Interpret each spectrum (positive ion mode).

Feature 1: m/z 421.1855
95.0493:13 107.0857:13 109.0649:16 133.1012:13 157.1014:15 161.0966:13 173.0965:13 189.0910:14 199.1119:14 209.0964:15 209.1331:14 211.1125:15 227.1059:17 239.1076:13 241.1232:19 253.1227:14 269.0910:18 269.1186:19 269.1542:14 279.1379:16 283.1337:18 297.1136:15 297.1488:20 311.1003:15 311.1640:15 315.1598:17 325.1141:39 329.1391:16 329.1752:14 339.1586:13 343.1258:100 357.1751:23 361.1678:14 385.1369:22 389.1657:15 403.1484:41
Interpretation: Precursor loses C6H12O6 to 241.1232. Likely formula C22H28O8 ([M+H]+, ion C22H29O8+). This scan alone may not settle the call. RT 356 s.

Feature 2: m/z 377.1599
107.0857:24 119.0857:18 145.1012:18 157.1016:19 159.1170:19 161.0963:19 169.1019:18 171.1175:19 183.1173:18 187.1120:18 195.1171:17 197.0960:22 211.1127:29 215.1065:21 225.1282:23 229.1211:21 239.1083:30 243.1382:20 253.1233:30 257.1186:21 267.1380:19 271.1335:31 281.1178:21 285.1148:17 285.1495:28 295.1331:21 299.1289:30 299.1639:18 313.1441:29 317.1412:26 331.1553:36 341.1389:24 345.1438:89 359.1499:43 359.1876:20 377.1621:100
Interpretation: Precursor loses H2O to 359.1499, 2 H2O to 341.1389, CH2O2 to 331.1553, CH2O2 + H2O to 313.1441. Fragments with one fitting formula: 159.1170 C12H15+, 157.1016 C12H13+, 107.0857 C8H11+. No confident formula. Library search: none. RT 357 s.

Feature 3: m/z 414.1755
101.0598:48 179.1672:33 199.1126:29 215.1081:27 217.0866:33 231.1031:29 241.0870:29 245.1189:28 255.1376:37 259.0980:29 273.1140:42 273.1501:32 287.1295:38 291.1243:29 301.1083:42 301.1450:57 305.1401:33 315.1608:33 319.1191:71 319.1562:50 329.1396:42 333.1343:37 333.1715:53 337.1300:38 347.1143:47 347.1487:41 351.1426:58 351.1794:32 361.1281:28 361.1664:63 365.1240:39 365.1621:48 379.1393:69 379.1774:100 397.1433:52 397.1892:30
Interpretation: Precursor loses H2O + NH3 to 379.1393. Peaks explained: 379.1393 C19H23O8+, 101.0598 C5H9O2+. Ion formula C19H28NO9+; adduct and structure open. RT 362 s.

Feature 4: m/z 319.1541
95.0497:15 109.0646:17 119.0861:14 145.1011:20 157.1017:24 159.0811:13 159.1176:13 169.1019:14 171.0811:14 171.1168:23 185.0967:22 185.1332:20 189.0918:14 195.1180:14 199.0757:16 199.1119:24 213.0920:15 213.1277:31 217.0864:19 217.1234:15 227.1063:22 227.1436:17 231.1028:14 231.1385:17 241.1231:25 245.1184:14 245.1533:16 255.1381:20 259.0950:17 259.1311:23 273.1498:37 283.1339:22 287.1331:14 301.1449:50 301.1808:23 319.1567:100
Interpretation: Precursor loses H2O to 301.1449, 2 H2O to 283.1339, CH2O2 to 273.1498, C6H10O5 to 157.1017. Fragments with one fitting formula: 171.1168 C13H15+, 157.1017 C12H13+, 145.1011 C11H13+. No confident formula. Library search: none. RT 365 s.

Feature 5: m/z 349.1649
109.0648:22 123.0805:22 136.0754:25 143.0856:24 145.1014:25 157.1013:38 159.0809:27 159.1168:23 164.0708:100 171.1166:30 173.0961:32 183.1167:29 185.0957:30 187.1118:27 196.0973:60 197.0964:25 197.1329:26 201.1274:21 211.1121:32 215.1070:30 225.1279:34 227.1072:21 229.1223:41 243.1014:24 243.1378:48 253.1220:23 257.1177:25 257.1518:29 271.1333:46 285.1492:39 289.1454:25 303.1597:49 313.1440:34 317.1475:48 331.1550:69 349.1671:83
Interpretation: Precursor loses H2O to 331.1550, 2 H2O to 313.1440, CH2O2 to 303.1597, CH2O2 + H2O to 285.1492. Fragments with one fitting formula: 171.1166 C13H15+, 157.1013 C12H13+, 145.1014 C11H13+. No confident formula. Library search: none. RT 369 s.

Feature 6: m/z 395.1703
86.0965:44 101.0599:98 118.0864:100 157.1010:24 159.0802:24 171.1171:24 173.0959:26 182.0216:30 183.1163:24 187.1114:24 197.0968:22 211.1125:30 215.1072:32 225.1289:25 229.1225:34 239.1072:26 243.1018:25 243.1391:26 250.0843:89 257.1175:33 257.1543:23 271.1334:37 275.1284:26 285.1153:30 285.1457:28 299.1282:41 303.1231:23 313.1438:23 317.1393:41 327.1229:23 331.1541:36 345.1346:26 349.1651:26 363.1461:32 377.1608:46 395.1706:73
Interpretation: Precursor loses H2O to 377.1608, CH2O2 to 349.1651, CH2O2 + H2O to 331.1541, C6H12O6 to 215.1072. Fragments with one fitting formula: 118.0864 C5H12NO2+, 101.0599 C5H9O2+, 86.0965 C5H12N+. No confident formula. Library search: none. RT 370 s.

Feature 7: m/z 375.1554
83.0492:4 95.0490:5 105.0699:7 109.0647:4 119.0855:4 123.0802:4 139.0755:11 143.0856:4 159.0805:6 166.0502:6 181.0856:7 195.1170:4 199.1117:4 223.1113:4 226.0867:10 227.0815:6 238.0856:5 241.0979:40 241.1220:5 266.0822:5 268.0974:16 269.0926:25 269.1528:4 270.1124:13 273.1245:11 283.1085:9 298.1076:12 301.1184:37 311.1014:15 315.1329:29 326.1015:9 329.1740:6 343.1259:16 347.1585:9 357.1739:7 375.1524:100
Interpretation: Fragments with one fitting formula: 139.0755 C8H11O2+, 105.0699 C8H9+, 95.0490 C6H7O+. No confident formula. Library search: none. RT 375 s.

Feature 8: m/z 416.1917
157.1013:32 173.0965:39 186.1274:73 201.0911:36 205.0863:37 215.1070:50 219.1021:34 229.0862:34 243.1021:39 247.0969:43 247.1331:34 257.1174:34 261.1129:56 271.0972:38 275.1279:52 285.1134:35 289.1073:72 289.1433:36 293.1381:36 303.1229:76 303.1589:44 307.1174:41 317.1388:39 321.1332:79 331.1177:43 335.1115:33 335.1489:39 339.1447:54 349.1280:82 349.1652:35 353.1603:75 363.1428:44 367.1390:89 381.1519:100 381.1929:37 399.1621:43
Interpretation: Fragment formulas: 367.1390 C18H23O8+, 349.1280 C18H21O7+. Ion formula C19H30NO9+; adduct and structure open. RT 380 s.

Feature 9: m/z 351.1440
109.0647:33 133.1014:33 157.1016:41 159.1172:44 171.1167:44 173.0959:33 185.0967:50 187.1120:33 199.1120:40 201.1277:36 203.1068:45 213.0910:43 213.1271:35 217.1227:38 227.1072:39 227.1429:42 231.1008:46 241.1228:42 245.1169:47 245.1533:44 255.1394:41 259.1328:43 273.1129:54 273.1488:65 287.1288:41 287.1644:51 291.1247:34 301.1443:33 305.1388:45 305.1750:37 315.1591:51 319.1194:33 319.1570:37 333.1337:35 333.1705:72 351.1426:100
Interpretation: Precursor loses H2O to 333.1337, CH2O2 to 305.1388, CH2O2 + H2O to 287.1288. Main product ions: 273.1488 C17H21O3+, 273.1129 C16H17O4+. Likely formula C18H22O7 ([M+H]+, ion C18H23O7+). RT 381 s.

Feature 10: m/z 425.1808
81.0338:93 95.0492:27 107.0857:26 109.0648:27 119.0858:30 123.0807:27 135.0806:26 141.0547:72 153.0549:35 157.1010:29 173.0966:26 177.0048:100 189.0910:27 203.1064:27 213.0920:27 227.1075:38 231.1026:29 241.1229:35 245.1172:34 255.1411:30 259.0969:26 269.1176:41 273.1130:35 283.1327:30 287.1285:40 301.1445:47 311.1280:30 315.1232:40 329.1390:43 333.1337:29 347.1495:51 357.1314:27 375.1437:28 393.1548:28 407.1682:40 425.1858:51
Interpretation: Precursor loses CH4O to 393.1548, C6H12O6 to 245.1172. Likely formula C21H28O9 ([M+H]+, ion C21H29O9+). RT 384 s.

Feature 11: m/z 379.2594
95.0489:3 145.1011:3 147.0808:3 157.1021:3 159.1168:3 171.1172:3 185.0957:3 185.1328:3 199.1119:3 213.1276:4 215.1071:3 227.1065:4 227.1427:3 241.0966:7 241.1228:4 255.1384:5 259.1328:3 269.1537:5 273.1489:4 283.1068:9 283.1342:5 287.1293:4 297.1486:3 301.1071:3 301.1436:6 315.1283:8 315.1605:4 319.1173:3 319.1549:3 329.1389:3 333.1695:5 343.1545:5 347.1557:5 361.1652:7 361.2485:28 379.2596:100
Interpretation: Precursor loses H2O to 361.2485. Fragments with one fitting formula: 171.1172 C13H15+, 145.1011 C11H13+, 95.0489 C6H7O+. No confident formula. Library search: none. RT 387 s.

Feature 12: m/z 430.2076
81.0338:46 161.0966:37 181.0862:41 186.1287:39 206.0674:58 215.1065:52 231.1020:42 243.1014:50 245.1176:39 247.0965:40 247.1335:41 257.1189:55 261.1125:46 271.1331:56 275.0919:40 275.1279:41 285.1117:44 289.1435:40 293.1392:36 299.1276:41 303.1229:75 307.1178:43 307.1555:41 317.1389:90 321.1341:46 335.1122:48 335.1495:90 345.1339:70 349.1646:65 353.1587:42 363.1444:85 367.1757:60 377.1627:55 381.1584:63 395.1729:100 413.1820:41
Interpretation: Precursor loses NH3 to 413.1820. Ion formula C20H32NO9+; adduct and structure open. RT 389 s.

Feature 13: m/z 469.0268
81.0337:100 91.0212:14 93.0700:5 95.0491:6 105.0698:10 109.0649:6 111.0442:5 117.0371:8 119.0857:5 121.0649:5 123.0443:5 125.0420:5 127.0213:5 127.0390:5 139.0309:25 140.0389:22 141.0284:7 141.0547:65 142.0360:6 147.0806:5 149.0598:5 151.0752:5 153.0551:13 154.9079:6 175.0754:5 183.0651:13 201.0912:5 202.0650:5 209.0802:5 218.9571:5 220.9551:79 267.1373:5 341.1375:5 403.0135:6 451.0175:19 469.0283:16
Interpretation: Precursor loses H2O to 451.0175. Fragments with one fitting formula: 153.0551 C8H9O3+, 141.0547 C7H9O3+, 81.0337 C5H5O+. Formula candidates: C19H19O8P2S+ (score 0.11, explains 88%). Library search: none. RT 393 s.

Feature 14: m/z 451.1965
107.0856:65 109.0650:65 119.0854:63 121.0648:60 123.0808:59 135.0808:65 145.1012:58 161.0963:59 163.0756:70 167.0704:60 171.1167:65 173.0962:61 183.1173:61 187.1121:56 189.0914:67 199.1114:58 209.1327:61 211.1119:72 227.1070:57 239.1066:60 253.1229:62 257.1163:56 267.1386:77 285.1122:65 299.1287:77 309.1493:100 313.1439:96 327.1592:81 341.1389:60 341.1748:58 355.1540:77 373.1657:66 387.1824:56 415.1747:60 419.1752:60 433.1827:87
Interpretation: Precursor loses 2 H2O to 415.1747. Likely formula C23H30O9 ([M+H]+, ion C23H31O9+). RT 394 s.

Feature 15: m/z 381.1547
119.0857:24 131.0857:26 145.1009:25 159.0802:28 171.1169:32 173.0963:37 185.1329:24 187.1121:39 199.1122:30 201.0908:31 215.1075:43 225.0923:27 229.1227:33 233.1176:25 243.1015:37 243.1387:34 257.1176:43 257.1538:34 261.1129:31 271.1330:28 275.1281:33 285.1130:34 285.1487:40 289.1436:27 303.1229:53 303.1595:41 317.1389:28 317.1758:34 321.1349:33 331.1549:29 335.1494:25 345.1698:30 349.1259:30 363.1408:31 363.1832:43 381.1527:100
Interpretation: Precursor loses CH2O2 to 335.1494, C2H4O2 to 321.1349, CH2O2 + H2O to 317.1389, C6H12O6 to 201.0908. Likely formula C19H24O8 ([M+H]+, ion C19H25O8+). RT 396 s.

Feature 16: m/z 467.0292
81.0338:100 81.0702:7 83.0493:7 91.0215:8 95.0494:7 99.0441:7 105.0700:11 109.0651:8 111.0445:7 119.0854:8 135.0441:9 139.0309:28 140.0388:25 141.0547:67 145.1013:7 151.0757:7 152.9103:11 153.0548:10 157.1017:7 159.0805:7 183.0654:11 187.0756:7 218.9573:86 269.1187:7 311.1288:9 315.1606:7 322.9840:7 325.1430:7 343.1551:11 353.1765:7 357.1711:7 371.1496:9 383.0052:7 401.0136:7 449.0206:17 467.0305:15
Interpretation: Fragments with one fitting formula: 141.0547 C7H9O3+, 105.0700 C8H9+, 81.0338 C5H5O+. No confident formula. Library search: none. RT 398 s.

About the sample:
Source given for the study: environmental samples
Acquired on: Q Exactive
Study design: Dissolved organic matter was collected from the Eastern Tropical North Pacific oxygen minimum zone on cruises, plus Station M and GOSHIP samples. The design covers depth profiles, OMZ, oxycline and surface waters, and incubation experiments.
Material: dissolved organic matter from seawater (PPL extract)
Extract: solid phase extraction (PPL), methanol
Method: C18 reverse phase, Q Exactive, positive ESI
Data set: Lab ETNP 2017 and 2018
